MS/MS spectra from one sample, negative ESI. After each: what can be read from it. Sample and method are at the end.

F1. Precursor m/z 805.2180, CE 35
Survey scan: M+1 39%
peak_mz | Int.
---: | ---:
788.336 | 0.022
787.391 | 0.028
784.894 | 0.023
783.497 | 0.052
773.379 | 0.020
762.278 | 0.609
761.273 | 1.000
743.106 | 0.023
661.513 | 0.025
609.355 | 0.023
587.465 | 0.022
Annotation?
Tentative composition C37H41O20-. A better scan would help confirm this. Some main peaks are unassigned, so the spectrum may be mixed. tR 54.3 min.

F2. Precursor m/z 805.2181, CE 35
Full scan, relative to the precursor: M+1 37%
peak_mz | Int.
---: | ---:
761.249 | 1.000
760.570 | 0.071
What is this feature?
Tentative composition C37H41O20-. A better scan would help confirm this. Some main peaks are unassigned, so the spectrum may be mixed. tR 54.3 min.

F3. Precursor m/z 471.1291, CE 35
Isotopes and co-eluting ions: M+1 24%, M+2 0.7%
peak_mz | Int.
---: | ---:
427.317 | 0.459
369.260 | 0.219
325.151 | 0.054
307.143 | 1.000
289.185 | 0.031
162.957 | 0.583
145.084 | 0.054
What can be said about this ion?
Ion formula C24H23O10-; adduct and structure open. A better scan would help confirm this. Some main peaks are unassigned, so the spectrum may be mixed. tR 54.3 min.

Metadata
Listed for the study as a whole: Petroselinum crispum, blank sample
Acquired on: LTQ-FT (Thermo Fisher Scientific)
Sample metadata: cultivar: Paramount; treatment: cultivation shelf grown; organism: Petroselinum crispum; tissue: shoot
Project: LC-MS analysis of parsley
